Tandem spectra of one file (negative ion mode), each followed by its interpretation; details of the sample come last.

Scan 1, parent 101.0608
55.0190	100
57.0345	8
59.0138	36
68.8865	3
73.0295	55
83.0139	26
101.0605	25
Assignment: Tentatively Ethyl propionate, CCOC(=O)CC (C5H10O2, [M-H]-). (p = 0.64) The spectrum may be mixed. RT = 3.7 min Collision energy 50.
Candidates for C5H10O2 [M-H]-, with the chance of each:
- Ethyl propionate, CCOC(=O)CC, p=0.64
- 2-methylbutanoate, CCC(C)C(=O)O, p=0.04
- other, p=0.32
Assigned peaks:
- 55.0190: C3H3O-
- 57.0345: C3H5O-
- 59.0138: C2H3O2-
- 73.0295: C3H5O2-
- 101.0605: C5H9O2- (precursor)

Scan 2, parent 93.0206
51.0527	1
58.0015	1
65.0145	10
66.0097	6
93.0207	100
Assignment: C3HN4-; most likely C3H2N4 as [M-H]-. No structure assigned. RT = 3.9 min Collision energy 40.

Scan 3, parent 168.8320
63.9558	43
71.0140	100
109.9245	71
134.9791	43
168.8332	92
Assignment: Reads as inorganic or metal-containing ion. (p = 0.65). RT = 3.6 min Collision energy 40.

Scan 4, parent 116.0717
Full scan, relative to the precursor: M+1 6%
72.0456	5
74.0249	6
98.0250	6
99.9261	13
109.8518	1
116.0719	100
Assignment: C5H10NO2-; most likely C5H11NO2 as [M-H]-. No structure assigned. RT = 3.8 min Collision energy 30.

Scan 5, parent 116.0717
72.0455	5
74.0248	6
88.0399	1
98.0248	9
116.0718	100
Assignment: C5H10NO2-; most likely C5H11NO2 as [M-H]-. No structure assigned. (p = 0.85). RT = 3.6 min Collision energy 30.
Assigned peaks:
- 72.0455: C3H6NO-
- 74.0248: C2H4NO2-
- 88.0399: C3H6NO2-
- 116.0718: C5H10NO2- (precursor)

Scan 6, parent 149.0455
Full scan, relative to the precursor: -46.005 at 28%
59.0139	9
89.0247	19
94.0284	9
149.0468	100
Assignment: Ion formula probably C5H9O5-. (p = 0.72). RT = 3.8 min Collision energy 10.
Assigned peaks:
- 59.0139: C2H3O2-
- 89.0247: C3H5O3-
- 149.0468: C5H9O5- (precursor)

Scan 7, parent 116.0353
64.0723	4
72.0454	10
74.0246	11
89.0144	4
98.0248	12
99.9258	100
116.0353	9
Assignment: The ion is C4H6NO3-. The spectrum may be mixed. RT = 3.9 min Collision energy 40.

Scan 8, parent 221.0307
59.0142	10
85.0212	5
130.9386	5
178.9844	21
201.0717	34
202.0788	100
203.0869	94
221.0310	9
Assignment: Precursor loses C3H6 to 178.9844. Small ions: 59.0142 C2H3O2-. RT = 3.6 min Collision energy 50.

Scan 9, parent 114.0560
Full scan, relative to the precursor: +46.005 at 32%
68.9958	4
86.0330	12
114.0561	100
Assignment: The ion is C5H8NO2-. A better scan would help confirm this. RT = 3.7 min Collision energy 40.

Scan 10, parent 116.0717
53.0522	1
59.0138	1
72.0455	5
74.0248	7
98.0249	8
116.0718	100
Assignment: C5H10NO2-; most likely C5H11NO2 as [M-H]-. No structure assigned. (p = 0.79). RT = 3.7 min Collision energy 30.
Assigned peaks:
- 59.0138: C2H3O2-
- 72.0455: C3H6NO-
- 74.0248: C2H4NO2-
- 116.0718: C5H10NO2- (precursor)

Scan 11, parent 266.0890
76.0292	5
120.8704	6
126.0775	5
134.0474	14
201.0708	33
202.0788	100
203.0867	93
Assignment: Ion formula probably C10H12N5O4-. Some main peaks are unassigned, so the spectrum may be mixed. RT = 3.6 min Collision energy 50.

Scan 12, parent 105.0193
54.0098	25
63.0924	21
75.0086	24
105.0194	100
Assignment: The ion is C3H5O4-. RT = 3.8 min Collision energy 30.

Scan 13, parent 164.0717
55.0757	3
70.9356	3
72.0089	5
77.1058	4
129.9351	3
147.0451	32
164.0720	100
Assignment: Tentatively Phenylalanine, NC(Cc1ccccc1)C(=O)O (C9H11NO2, [M-H]-). (p = 0.53). RT = 3.7 min Collision energy 10.
Candidates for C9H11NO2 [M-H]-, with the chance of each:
- Phenylalanine, NC(Cc1ccccc1)C(=O)O, p=0.53
- other, p=0.47
Assigned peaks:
- 72.0089: C2H2NO2-
- 147.0451: C9H7O2-
- 164.0720: C9H10NO2- (precursor)

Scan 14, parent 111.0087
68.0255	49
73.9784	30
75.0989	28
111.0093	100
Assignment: Ion formula probably C5H3O3-. The spectrum may be mixed. RT = 3.7 min Collision energy 30.

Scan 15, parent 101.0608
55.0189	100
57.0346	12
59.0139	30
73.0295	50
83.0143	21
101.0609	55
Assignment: Tentatively Ethyl propionate, CCOC(=O)CC (C5H10O2, [M-H]-). (p = 0.64) The spectrum may be mixed. RT = 3.6 min Collision energy 50.
Candidates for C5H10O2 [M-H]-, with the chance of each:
- Ethyl propionate, CCOC(=O)CC, p=0.64
- 2-methylbutanoate, CCC(C)C(=O)O, p=0.04
- other, p=0.32
Assigned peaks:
- 55.0189: C3H3O-
- 57.0346: C3H5O-
- 59.0139: C2H3O2-
- 73.0295: C3H5O2-
- 101.0609: C5H9O2- (precursor)

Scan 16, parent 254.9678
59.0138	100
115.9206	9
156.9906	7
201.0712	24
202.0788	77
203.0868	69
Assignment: Probably not a sample metabolite as such: salt cluster ion, C4H9O8PK-. (p = 0.96) The spectrum may be mixed. RT = 3.8 min Collision energy 40.

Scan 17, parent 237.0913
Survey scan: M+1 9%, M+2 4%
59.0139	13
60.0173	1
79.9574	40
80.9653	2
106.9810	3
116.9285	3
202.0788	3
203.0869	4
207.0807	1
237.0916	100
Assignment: Likely 4-(2-Hydroxyethyl)-1-piperazineethanesulfonic acid, O=S(=O)(O)CCN1CCN(CCO)CC1 (C8H18N2O4S, [M-H]-). Likely class: Diazinanes. (p = 0.88). RT = 3.9 min Collision energy 40.
Candidates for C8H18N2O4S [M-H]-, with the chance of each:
- 4-(2-Hydroxyethyl)-1-piperazineethanesulfonic acid, O=S(=O)(O)CCN1CCN(CCO)CC1, p=0.88
- other, p=0.12
Assigned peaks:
- 59.0139: C2H3O2-
- 80.9653: HO3S-
- 106.9810: C2H3O3S-
- 237.0916: C8H17N2O4S- (precursor)

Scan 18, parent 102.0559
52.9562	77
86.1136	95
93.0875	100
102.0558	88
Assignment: Ion formula probably C4H8NO2-. Some main peaks are unassigned, so the spectrum may be mixed. The spectrum may be mixed. RT = 3.8 min Collision energy 50.

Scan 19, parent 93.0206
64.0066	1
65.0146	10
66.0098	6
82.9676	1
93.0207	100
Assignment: C3HN4-; most likely C3H2N4 as [M-H]-. No structure assigned. RT = 3.7 min Collision energy 40.

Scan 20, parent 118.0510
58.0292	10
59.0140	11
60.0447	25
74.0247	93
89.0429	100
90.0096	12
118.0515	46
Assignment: Small ions: 74.0247 C2H4NO2-, 59.0140 C2H3O2-. The spectrum may be mixed. RT = 3.6 min Collision energy 25.

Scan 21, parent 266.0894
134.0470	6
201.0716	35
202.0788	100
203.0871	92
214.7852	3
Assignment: Ion formula probably C10H12N5O4-. Some main peaks are unassigned, so the spectrum may be mixed. RT = 3.7 min Collision energy 50.

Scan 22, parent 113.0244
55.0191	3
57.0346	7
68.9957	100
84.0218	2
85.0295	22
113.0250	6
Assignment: C5H5O3-; most likely C5H6O3 as [M-H]-. No structure assigned. Some main peaks are unassigned, so the spectrum may be mixed. The spectrum may be mixed. RT = 3.8 min Collision energy 40.

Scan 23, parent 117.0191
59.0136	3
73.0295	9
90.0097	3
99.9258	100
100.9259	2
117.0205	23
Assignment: The ion is C4H5O4-. The spectrum may be mixed. RT = 3.8 min Collision energy 50.

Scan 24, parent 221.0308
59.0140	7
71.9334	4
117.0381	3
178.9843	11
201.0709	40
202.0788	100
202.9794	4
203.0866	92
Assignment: Small ions: 59.0140 C2H3O2-. The spectrum may be mixed. RT = 3.8 min Collision energy 50.

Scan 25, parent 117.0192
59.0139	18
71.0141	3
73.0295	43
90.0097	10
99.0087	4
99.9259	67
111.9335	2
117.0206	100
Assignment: The ion is C4H5O4-. The spectrum may be mixed. RT = 3.7 min Collision energy 50.

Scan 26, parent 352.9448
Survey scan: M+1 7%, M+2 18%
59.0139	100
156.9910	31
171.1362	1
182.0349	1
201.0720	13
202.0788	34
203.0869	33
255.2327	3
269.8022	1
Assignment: Probably not a sample metabolite as such: salt cluster ion, C6H12O10PK2-. (p = 0.93). RT = 3.7 min Collision energy 40.

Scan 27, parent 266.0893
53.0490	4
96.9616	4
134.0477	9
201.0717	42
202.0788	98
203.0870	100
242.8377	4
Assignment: Ion formula probably C10H12N5O4-. Some main peaks are unassigned, so the spectrum may be mixed. RT = 4.0 min Collision energy 50.

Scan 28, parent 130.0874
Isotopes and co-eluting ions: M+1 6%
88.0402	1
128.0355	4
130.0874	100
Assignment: The ion is C6H12NO2-. RT = 4.0 min Collision energy 20.

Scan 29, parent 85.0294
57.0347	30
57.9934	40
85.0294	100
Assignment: The ion is C4H5O2-. Possibly formed in the source. The spectrum may be mixed. RT = 3.8 min Collision energy 10.

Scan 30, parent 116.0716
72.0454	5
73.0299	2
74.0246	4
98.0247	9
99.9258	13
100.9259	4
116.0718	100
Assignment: C5H10NO2-; most likely C5H11NO2 as [M-H]-. No structure assigned. RT = 3.9 min Collision energy 30.

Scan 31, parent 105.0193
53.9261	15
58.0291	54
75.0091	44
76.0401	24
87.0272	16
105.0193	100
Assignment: The ion is C3H5O4-. The spectrum may be mixed. RT = 3.7 min Collision energy 30.

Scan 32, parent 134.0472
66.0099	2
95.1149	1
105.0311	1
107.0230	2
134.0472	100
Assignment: The ion is C5H4N5-. A better scan would help confirm this. (p = 0.94) The spectrum may be mixed. RT = 3.6 min Collision energy 10.

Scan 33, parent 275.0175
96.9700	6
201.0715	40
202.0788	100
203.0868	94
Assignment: The ion is C6H12O10P-. Some main peaks are unassigned, so the spectrum may be mixed. The spectrum may be mixed. RT = 3.9 min Collision energy 30.

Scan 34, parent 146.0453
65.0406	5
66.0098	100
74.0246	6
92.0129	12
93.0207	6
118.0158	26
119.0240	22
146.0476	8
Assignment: The ion is C5H8NO4-. The spectrum may be mixed. RT = 3.7 min Collision energy 50.

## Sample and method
Mass spectrometer: Thermo Orbitrap Exploris 120
Run type: pooled QC
Sample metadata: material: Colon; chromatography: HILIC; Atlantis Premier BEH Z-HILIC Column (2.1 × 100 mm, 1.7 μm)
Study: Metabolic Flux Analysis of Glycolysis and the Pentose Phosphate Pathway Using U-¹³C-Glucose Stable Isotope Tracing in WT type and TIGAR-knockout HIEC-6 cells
